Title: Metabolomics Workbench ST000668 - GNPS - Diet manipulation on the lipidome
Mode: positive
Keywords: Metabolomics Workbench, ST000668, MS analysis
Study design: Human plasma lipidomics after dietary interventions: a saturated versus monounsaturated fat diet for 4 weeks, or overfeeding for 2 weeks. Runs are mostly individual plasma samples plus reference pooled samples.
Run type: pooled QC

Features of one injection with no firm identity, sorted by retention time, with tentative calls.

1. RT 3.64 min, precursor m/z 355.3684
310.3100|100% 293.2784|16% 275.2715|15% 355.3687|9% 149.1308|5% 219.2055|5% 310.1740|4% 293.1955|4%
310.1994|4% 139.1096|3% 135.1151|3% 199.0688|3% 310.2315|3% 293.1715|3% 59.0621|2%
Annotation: Best ion formula, uncertain: C22H47N2O+. A better scan would help confirm this. Estimated probability 0.70.
Possible structures for C22H46N2O [M+H]+ (probability): 0.27 N-[2-(dimethylamino)ethyl]octadecanamide, CCCCCCCCCCCCCCCCCC(=O)NCCN(C)C; 0.73 none of these
Peak assignments: 355.3687 C22H47N2O+ (precursor); 310.3100 C20H40NO+ (C2H7N lost)

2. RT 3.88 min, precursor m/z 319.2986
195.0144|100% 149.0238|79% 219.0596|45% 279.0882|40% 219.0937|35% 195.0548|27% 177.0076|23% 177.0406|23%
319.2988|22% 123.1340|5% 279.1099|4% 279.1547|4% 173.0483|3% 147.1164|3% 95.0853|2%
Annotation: Best ion formula, uncertain: C22H39O+. Another ion of the same compound would help confirm this. Much of the strong signal is not assigned to this ion.

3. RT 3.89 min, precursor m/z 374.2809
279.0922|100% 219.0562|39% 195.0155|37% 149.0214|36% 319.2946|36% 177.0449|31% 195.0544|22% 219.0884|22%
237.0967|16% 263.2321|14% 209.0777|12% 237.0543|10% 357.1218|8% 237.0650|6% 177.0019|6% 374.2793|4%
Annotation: Best ion formula, uncertain: C22H41KNO+. Another ion of the same compound would help confirm this. Much of the strong signal is not assigned to this ion.

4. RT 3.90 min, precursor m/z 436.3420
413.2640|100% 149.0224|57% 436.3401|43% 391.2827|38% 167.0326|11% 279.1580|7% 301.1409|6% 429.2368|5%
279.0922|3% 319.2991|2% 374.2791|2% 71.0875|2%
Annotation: Likely formula C26H42O4 ([M+NH4]+, ion C26H46NO4+). Class: Benzene and substituted derivatives. A better scan would help confirm this. Estimated probability 0.87.
Peak assignments: 436.3401 C26H46NO4+ (precursor); 391.2827 C24H39O4+ (C2H7N lost); 279.1580 C16H23O4+; 167.0326 C8H7O4+; 149.0224 C8H5O3+

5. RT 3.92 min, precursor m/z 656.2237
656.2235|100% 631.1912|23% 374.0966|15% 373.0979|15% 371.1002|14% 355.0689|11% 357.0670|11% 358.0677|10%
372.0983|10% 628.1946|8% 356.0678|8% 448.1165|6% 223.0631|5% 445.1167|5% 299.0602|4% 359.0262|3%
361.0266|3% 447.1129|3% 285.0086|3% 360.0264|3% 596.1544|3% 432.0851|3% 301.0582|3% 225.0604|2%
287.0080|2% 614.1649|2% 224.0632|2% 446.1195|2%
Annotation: Likely siloxane background ion. A better scan would help confirm this. Estimated probability 0.92.

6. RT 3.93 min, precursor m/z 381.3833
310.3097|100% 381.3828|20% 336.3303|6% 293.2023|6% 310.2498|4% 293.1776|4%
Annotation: Best ion formula, uncertain: C24H49N2O+. A better scan would help confirm this. Estimated probability 0.69.
Peak assignments: 381.3828 C24H49N2O+ (precursor); 310.3097 C20H40NO+ (C4H9N lost)

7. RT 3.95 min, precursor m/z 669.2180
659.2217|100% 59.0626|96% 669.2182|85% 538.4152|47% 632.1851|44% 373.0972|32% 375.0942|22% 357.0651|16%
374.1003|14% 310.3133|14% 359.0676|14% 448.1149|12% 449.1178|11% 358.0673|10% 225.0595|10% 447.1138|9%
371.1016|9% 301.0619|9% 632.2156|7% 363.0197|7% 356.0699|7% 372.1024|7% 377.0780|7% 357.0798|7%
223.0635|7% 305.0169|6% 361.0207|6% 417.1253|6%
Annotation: Likely siloxane background ion. A better scan would help confirm this. Estimated probability 0.93.

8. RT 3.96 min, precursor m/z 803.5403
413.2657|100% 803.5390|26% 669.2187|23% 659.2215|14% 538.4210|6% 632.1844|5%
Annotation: Best ion formula, uncertain: C48H76NaO8+. Class: Steroids and steroid derivatives. Estimated probability 0.71.

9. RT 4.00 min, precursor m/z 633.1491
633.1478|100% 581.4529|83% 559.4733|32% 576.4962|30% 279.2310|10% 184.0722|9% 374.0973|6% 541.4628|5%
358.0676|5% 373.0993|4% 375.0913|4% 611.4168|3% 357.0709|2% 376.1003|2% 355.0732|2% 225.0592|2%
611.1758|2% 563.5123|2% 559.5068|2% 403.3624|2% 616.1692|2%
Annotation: Likely siloxane background ion. A better scan would help confirm this. Estimated probability 0.93.

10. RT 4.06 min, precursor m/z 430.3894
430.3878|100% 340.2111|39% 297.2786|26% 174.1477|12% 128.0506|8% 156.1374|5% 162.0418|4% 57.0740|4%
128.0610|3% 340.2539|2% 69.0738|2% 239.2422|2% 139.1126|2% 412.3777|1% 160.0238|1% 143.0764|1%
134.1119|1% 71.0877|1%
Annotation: Ion formula C25H52NO4+; adduct and structure open. A better scan would help confirm this.

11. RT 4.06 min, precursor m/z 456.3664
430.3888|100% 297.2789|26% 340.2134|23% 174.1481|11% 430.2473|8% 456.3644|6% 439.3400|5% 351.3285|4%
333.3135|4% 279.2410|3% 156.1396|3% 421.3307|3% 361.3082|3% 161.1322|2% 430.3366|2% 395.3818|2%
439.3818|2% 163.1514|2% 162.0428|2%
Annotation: Best ion formula, uncertain: C26H50NO5+. A better scan would help confirm this. Much of the strong signal is not assigned to this ion.

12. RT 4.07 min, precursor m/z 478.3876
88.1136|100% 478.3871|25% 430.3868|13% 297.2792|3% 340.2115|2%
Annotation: Best ion formula, uncertain: C29H52NO4+. A better scan would help confirm this. Much of the strong signal is not assigned to this ion.

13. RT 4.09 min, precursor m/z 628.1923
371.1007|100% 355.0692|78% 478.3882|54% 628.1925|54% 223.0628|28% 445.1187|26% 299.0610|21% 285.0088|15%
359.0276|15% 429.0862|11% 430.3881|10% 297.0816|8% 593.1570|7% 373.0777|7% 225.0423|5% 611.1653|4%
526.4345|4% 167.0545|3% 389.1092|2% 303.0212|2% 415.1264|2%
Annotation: Likely siloxane background ion. Estimated probability 0.95.

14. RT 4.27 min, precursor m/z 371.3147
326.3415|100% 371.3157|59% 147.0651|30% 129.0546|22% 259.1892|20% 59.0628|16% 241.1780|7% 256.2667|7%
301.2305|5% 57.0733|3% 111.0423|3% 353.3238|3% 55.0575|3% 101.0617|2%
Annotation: Ion formula C22H43O4+; adduct and structure open. A better scan would help confirm this.

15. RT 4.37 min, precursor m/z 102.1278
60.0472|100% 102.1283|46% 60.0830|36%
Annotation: Best ion formula, uncertain: C6H16N+. Much of the strong signal is not assigned to this ion.

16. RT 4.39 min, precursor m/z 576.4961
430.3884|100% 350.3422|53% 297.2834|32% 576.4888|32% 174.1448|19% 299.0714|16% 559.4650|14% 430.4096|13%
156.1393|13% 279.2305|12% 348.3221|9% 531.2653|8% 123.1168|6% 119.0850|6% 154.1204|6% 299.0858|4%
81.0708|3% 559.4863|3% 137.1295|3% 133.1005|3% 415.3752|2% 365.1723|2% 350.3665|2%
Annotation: Ion formula C36H66NO4+; adduct and structure open. A better scan would help confirm this. Estimated probability 0.94.
Peak assignments: 430.3884 C25H52NO4+; 350.3422 C23H44NO+; 279.2305 C18H31O2+; 156.1393 C9H18NO+; 123.1168 C9H15+; 119.0850 C9H11+

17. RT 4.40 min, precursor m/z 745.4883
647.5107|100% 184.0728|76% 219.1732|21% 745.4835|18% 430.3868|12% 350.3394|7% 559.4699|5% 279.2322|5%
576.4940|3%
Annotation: Losses from the precursor: H3PO4 to 647.5107. Ranked ion formulas (unconfirmed): C35H75N2O10P2+ (score 0.11, explains 100%). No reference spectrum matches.

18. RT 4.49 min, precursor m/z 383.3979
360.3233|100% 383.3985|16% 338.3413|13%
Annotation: Ion formula C24H51N2O+; adduct and structure open. A better scan would help confirm this. Much of the strong signal is not assigned to this ion.

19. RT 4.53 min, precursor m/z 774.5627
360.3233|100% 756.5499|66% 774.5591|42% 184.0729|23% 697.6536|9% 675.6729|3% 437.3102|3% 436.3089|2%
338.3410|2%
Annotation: Tentatively the lipid PC 34:2;O (C42H80NO9P, [M+H]+). A better scan would help confirm this. Estimated probability 0.69.
Peak assignments: 774.5591 C42H81NO9P+ (precursor); 756.5499 C42H79NO8P+ (H2O lost); 184.0729 C5H15NO4P+
